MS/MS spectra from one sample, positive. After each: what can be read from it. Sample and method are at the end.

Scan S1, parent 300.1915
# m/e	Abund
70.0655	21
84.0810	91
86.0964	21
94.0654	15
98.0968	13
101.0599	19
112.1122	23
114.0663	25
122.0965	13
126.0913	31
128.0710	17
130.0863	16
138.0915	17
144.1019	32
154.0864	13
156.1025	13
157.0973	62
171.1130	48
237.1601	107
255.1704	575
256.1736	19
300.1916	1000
Ion formula probably C14H26N3O4+. A better scan would help confirm this. (p = 0.70). Retention time: 0.4 min.

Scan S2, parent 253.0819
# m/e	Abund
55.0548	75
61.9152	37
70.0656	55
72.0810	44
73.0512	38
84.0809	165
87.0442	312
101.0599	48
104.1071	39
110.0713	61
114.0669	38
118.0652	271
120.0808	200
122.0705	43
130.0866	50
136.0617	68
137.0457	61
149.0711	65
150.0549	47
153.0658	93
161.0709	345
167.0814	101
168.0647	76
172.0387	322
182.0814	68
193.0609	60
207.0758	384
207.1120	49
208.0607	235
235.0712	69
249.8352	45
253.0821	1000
Fragments: 207.0758 C10H11N2O3+, 172.0387 C10H6NO2+, 161.0709 C9H9N2O+. C11H13N2O5+; most likely C11H12N2O5 as [M+H]+. No structure assigned. (p = 0.83). Retention time: 0.4 min.
Ranked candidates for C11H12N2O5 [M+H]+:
2-[(2-aminobenzoyl)amino]butanedioic acid, Nc1ccccc1C(=O)NC(CC(=O)O)C(=O)O, p=0.10
something else, p=0.90

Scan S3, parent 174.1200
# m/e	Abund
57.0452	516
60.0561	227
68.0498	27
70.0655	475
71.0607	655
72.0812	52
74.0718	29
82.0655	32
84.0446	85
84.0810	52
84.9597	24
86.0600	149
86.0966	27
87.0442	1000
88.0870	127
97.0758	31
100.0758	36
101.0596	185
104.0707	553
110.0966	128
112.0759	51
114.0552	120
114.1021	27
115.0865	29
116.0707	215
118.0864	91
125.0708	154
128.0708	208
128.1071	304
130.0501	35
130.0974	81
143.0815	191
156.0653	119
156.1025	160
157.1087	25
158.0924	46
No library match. Formula: undetermined. Retention time: 0.4 min.

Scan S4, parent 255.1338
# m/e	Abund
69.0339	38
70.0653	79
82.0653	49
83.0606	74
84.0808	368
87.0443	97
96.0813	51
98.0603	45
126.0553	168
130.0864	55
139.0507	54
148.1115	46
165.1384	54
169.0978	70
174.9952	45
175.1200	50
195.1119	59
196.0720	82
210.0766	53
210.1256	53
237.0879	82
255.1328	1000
Peaks explained: 126.0553 C6H8NO2+, 87.0443 C4H7O2+, 84.0808 C5H10N+. C12H19N2O4+; most likely C12H18N2O4 as [M+H]+. No structure assigned. Likely class: Carboxylic acids and derivatives. (p = 0.70). Retention time: 0.4 min.
Ranked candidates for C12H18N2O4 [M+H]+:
Pyridosine, Cc1cc(=O)c(O)cn1CCCCC(N)C(=O)O, p=0.14
something else, p=0.86

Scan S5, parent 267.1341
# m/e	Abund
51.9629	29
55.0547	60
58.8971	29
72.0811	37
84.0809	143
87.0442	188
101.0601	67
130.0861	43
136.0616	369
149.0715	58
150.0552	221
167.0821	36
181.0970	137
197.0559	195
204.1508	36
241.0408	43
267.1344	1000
Assigned ions: 197.0559 C8H9N2O4+, 150.0552 C8H8NO2+, 87.0442 C4H7O2+, 84.0809 C5H10N+. Ion formula probably C13H19N2O4+. (p = 0.61). Retention time: 0.4 min.

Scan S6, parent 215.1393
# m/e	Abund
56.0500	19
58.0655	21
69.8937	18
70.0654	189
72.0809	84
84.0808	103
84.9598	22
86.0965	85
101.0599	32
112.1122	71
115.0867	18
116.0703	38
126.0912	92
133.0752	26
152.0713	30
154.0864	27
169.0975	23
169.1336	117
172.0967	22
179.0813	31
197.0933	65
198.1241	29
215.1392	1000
C10H19N2O3+; most likely C10H18N2O3 as [M+H]+. No structure assigned. Likely class: Carboxylic acids and derivatives. (p = 0.79). Retention time: 0.4 min.
Ranked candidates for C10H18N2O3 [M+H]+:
H-Pro-Val-OH, CC(C)C(NC(=O)C1CCCN1)C(=O)O, p=0.47
something else, p=0.53

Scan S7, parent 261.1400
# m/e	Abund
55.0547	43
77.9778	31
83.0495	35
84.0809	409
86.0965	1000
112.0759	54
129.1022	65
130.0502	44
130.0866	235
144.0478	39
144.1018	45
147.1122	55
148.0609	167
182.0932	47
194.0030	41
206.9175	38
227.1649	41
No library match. Formula: undetermined. Fragments with one fitting formula: 130.0866 C6H12NO2+, 112.0759 C6H10NO+, 86.0965 C5H12N+, 84.0809 C5H10N+. Possible markers: 86.0965 (leucine or isoleucine immonium), 84.0809 (lysine or pipecolate immonium). Retention time: 0.4 min.

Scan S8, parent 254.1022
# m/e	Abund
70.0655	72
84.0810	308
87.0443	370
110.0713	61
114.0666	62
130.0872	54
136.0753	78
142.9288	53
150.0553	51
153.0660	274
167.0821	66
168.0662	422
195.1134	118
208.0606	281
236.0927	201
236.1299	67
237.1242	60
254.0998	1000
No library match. Tentative formulas, best first: C12H16NO5+ 0.93. The first would be C12H15NO5 as [M+H]+. Under C12H16NO5+: main product ions: 208.0606 C10H10NO4+, 168.0662 C8H10NO3+, 87.0443 C4H7O2+, 84.0810 C5H10N+. Mass differences fit H2O to 236.0927, C2H6O to 208.0606. Retention time: 0.4 min.

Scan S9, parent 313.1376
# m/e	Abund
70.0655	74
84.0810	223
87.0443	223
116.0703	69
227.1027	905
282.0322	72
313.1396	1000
Peaks explained: 227.1027 C10H15N2O4+, 87.0443 C4H7O2+, 84.0810 C5H10N+, 70.0655 C4H8N+. Ion formula probably C14H21N2O6+. (p = 0.64). Retention time: 0.4 min.

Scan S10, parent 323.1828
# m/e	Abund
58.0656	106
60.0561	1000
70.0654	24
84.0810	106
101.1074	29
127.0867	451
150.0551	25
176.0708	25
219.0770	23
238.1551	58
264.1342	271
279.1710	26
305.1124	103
Ion formula probably C14H23N6O3+. (p = 0.58). Retention time: 0.4 min.

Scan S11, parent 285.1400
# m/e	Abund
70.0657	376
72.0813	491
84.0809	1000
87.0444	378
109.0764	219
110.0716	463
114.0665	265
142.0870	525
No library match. Formula: undetermined. Fragments with one fitting formula: 142.0870 C7H12NO2+, 110.0716 C5H8N3+, 84.0809 C5H10N+, 72.0813 C4H10N+, 70.0657 C4H8N+. Possible markers: 110.0716 (histidine immonium), 84.0809 (lysine or pipecolate immonium), 70.0657 (proline immonium). Retention time: 0.4 min.

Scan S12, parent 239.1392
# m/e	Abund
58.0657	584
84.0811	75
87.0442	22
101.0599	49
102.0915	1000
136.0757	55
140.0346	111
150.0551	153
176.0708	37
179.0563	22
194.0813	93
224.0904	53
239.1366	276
C12H19N2O3+; most likely C12H18N2O3 as [M+H]+. No structure assigned. A better scan would help confirm this. (p = 0.84). Retention time: 0.4 min.

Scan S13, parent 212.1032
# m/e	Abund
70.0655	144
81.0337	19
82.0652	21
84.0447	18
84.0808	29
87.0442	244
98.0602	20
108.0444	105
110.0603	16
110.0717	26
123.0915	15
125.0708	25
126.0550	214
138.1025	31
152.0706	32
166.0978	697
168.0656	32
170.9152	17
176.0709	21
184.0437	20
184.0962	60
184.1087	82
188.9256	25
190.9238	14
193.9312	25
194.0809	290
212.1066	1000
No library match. Formula: undetermined. Mass differences fit CO to 184.1087, CH2O2 to 166.0978. Fragments with one fitting formula: 166.0978 C8H12N3O+, 126.0550 C6H8NO2+, 108.0444 C6H6NO+, 87.0442 C4H7O2+, 70.0655 C4H8N+. Possible markers: 70.0655 (proline immonium). Retention time: 0.4 min.

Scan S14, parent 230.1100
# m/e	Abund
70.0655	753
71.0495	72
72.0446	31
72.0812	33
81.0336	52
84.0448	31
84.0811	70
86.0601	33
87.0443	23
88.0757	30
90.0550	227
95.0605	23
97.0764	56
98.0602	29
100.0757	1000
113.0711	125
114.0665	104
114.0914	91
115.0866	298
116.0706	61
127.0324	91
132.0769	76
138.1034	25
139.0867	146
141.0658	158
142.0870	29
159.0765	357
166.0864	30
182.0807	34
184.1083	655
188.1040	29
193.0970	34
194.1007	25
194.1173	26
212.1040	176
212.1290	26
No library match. Formula: undetermined. Fragments with one fitting formula: 115.0866 C5H11N2O+, 100.0757 C5H10NO+, 90.0550 C3H8NO2+, 71.0495 C4H7O+, 70.0655 C4H8N+. Possible markers: 70.0655 (proline immonium). Retention time: 0.4 min.

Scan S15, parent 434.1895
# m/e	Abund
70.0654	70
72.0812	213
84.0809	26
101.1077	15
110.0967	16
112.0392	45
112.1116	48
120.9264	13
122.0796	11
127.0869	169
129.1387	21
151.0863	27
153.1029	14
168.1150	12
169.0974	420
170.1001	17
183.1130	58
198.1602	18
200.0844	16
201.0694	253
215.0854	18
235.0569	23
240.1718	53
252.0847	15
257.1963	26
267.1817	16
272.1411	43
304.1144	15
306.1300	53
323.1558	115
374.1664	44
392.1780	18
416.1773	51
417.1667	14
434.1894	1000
Assigned ions: 169.0974 C8H13N2O2+, 72.0812 C4H10N+. C17H32N5O4S2+; most likely C17H31N5O4S2 as [M+H]+. No structure assigned. Likely class: Carboxylic acids and derivatives. (p = 0.87). Retention time: 0.4 min.

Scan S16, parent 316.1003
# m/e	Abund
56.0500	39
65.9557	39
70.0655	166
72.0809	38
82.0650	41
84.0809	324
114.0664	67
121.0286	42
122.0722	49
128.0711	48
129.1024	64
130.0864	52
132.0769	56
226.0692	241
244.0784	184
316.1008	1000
Likely N-Acetylmuramic Acid, CC(=O)NC1C(O)OC(CO)C(O)C1OC(C)C(=O)O (C11H19NO8, [M+Na]+). Likely class: Organooxygen compounds. (p = 0.75). Retention time: 0.4 min.
Ranked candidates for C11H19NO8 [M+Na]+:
N-Acetylmuramic Acid, CC(=O)NC1C(O)OC(CO)C(O)C1OC(C)C(=O)O, p=0.86
something else, p=0.14

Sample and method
Source: Mus musculus
Mass spectrometer: Q Exactive
Study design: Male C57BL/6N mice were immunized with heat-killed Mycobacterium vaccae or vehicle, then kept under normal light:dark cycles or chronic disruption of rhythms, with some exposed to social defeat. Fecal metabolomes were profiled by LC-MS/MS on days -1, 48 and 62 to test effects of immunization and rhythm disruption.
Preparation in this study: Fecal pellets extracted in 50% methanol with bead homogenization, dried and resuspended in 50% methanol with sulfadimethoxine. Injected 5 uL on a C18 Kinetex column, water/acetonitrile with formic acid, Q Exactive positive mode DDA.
Sample metadata: time: day 62; method: C18 reverse phase, positive mode, Q Exactive; treatment: heat-killed Mycobacterium vaccae immunization (vs vehicle); material: feces; setting: chronic disruption of rhythms; social defeat: SHC; strain: C57BL/6N; latitude and longitude as deposited: 40.10 N, 107.25 W
Project: ONR Primary - Stool
Tags: GNPS, stool, sleep, metabolomics
Accession: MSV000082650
